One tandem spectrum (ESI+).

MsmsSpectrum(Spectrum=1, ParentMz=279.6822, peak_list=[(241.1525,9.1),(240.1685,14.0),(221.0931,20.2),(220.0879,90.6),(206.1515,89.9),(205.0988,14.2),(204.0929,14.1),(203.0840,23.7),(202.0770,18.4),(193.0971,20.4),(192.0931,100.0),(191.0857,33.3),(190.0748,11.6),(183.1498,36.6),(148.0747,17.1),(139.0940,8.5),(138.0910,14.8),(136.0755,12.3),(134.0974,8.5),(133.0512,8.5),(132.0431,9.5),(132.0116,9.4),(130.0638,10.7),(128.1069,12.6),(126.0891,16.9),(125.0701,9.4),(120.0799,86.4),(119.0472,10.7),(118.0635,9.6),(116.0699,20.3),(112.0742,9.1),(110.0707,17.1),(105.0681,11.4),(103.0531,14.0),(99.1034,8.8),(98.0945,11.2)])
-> No formula scored well. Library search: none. It comes off at 200 s.

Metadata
Organism or sample type: Photorhabdus or Xenorhabdus
Acquired on: impact
Study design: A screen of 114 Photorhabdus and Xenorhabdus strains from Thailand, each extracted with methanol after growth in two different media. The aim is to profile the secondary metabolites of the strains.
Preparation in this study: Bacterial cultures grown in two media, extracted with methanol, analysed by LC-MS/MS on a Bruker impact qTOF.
Material: bacterial culture extract
Method: Bruker impact qTOF LC-MS/MS
Extract: methanol
Project: PhotoXeno Thai screen
MassIVE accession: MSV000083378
